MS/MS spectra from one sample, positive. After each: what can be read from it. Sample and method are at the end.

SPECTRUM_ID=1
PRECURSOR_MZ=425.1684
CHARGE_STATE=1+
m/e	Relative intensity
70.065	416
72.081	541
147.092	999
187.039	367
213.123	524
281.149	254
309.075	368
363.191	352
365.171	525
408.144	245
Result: Tentative composition C23H25N2O6+. A better scan would help confirm this. (p = 0.71). Retention time: 2.1 min.
Fragment ions: 70.065: C4H8N+ | 72.081: C4H10N+ | 147.092: C9H11N2+ | 187.039: C11H7O3+ | 213.123: C10H17N2O3+ | 309.075: C18H13O5+ | 408.144: C23H22NO6+ (loss of NH3)

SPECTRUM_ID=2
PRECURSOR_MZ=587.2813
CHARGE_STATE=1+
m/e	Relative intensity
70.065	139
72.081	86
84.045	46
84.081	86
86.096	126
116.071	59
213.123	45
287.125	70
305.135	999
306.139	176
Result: Fragments with one fitting formula: 116.071 C5H10NO2+, 86.096 C5H12N+, 84.081 C5H10N+, 72.081 C4H10N+, 70.065 C4H8N+. Formula candidates: C27H43N2O12+ (90% of fragment height). Retention time: 2.0 min.

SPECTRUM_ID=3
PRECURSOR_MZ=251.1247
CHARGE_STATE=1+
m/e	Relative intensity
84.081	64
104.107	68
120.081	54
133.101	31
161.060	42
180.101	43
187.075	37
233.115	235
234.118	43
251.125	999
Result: Precursor loses H2O to 233.115. Fragments with one fitting formula: 104.107 C5H14NO+, 84.081 C5H10N+. Often a marker: 104.107 (choline), 84.081 (lysine or pipecolate immonium); isomers are possible. Retention time: 2.0 min.

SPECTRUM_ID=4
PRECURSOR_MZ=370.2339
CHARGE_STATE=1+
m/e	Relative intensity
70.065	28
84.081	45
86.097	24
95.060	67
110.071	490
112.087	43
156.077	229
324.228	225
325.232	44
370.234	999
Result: Tentative composition C18H32N3O5+. Likely class: Carboxylic acids and derivatives. (p = 0.84). Retention time: 2.1 min.
Fragment ions: 70.065: C4H8N+ | 84.081: C5H10N+ | 86.097: C5H12N+ | 95.060: C5H7N2+ | 110.071: C5H8N3+ | 112.087: C5H10N3+ | 156.077: C6H10N3O2+ | 324.228: C17H30N3O3+ (loss of CH2O2) | 370.234: C18H32N3O5+ (precursor)

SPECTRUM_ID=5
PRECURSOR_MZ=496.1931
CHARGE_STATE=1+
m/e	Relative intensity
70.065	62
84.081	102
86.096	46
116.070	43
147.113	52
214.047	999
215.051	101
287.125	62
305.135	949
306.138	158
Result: Fragments with one fitting formula: 147.113 C6H15N2O2+, 84.081 C5H10N+, 70.065 C4H8N+. Retention time: 2.0 min.

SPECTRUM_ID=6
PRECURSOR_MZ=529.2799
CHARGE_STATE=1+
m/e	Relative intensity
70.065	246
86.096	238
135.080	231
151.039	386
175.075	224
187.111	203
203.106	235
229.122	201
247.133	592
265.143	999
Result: Possibly a dimer of the ion at 265.143. Fragments with one fitting formula: 86.096 C5H12N+, 70.065 C4H8N+. Often a marker: 86.096 (leucine or isoleucine immonium), 70.065 (proline immonium); isomers are possible. Retention time: 2.0 min.

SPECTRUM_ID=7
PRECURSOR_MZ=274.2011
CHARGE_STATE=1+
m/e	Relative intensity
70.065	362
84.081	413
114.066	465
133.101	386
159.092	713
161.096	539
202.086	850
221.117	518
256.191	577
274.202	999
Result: Precursor loses H2O to 256.191. Fragments with one fitting formula: 159.092 C10H11N2+, 84.081 C5H10N+, 70.065 C4H8N+. Often a marker: 159.092 (tryptophan immonium), 84.081 (lysine or pipecolate immonium), 70.065 (proline immonium); isomers are possible. Retention time: 2.1 min.

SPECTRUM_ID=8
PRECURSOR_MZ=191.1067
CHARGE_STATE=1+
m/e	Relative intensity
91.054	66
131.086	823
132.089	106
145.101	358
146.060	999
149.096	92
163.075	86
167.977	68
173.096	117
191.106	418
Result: Composition C12H15O2+; not identified further. Possibly formed in the source. (p = 0.98). Retention time: 2.1 min.
Fragment ions: 91.054: C7H7+ | 131.086: C10H11+ (loss of C2H4O2) | 145.101: C11H13+ (loss of CH2O2) | 149.096: C10H13O+ (loss of C2H2O) | 163.075: C10H11O2+ (loss of C2H4) | 173.096: C12H13O+ (loss of H2O) | 191.106: C12H15O2+ (precursor)

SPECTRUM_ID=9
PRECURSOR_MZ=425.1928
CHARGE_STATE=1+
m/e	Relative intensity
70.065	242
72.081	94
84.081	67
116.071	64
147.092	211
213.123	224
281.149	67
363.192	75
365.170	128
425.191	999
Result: Fragments with one fitting formula: 147.092 C9H11N2+, 116.071 C5H10NO2+, 84.081 C5H10N+, 72.081 C4H10N+, 70.065 C4H8N+. Often a marker: 84.081 (lysine or pipecolate immonium), 70.065 (proline immonium); isomers are possible. Formula candidates: C19H26N6NaO4+ (89% of fragment height). Retention time: 2.1 min.

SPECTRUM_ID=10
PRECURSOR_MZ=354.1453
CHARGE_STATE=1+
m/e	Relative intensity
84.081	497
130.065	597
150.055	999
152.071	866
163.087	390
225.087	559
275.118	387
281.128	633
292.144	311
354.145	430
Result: Tentatively Cc1ncc(CO)c(C2NC(C(=O)O)Cc3c2[nH]c2ccccc32)c1O (C19H19N3O4, [M+H]+). (p = 0.53). Retention time: 2.1 min.
Chance of each structure for C19H19N3O4 [M+H]+: Cc1ncc(CO)c(C2NC(C(=O)O)Cc3c2[nH]c2ccccc32)c1O, p=0.53 | something else, p=0.47
Fragment ions: 84.081: C5H10N+ | 130.065: C9H8N+ | 150.055: C8H8NO2+ | 152.071: C8H10NO2+ | 163.087: C9H11N2O+ | 225.087: C10H13N2O4+ | 275.118: C18H15N2O+ (loss of CH5NO3) | 281.128: C17H17N2O2+ (loss of C2H3NO2) | 292.144: C18H18N3O+ (loss of CH2O3) | 354.145: C19H20N3O4+ (precursor)

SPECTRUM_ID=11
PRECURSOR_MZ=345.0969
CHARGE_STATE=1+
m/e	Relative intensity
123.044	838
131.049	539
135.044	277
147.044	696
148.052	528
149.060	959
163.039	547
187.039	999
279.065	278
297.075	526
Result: No annotation. Retention time: 2.1 min.

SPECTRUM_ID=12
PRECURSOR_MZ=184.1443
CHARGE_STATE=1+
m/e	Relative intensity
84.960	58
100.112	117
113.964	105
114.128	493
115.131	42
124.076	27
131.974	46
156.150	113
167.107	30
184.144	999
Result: Tentative composition C9H18N3O+. (p = 0.53). Retention time: 2.0 min.
Chance of each structure for C9H17N3O [M+H]+: CCCCCC1C(=O)N=C(N)N1C (in silico), p=0.12 | something else, p=0.88
Fragment ions: 100.112: C6H14N+ (loss of C3H4N2O) | 114.128: C7H16N+ (loss of C2H2N2O) | 124.076: C7H10NO+ (loss of C2H8N2) | 156.150: C8H18N3+ (loss of CO) | 184.144: C9H18N3O+ (precursor)

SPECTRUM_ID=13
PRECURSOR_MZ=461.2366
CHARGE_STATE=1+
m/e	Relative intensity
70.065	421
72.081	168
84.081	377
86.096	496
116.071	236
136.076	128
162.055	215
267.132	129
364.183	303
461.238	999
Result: Fragments with one fitting formula: 116.071 C5H10NO2+, 86.096 C5H12N+, 84.081 C5H10N+, 72.081 C4H10N+, 70.065 C4H8N+. Often a marker: 86.096 (leucine or isoleucine immonium), 84.081 (lysine or pipecolate immonium), 70.065 (proline immonium); isomers are possible. Retention time: 2.1 min.

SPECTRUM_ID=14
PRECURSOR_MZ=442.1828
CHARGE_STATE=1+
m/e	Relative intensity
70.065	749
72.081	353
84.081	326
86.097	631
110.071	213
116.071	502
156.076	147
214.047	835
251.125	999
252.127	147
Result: Fragments with one fitting formula: 156.076 C6H10N3O2+, 116.071 C5H10NO2+, 86.097 C5H12N+, 84.081 C5H10N+, 72.081 C4H10N+, 70.065 C4H8N+. Often a marker: 86.097 (leucine or isoleucine immonium), 84.081 (lysine or pipecolate immonium), 70.065 (proline immonium); isomers are possible. Formula candidates: C20H32N3O4S2+ (97% of fragment height). Retention time: 2.0 min.

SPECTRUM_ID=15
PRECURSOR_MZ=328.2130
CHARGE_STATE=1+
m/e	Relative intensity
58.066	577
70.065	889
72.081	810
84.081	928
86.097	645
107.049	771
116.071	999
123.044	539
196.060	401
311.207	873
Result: Fragments with one fitting formula: 116.071 C5H10NO2+, 86.097 C5H12N+, 84.081 C5H10N+, 72.081 C4H10N+, 70.065 C4H8N+, 58.066 C3H8N+. Often a marker: 86.097 (leucine or isoleucine immonium), 84.081 (lysine or pipecolate immonium), 70.065 (proline immonium); isomers are possible. Formula candidates: C17H30NO5+ (70% of fragment height). Retention time: 2.0 min.

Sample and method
Organism or sample type: Mus musculus
Instrument: Q Exactive
Study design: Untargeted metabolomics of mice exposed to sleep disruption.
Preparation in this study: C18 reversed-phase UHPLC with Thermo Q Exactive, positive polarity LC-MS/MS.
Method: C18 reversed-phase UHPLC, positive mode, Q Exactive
Strain: C57BL/6N
Treatment: sleep disruption (group not specified)
Title: ONR MouseStudy
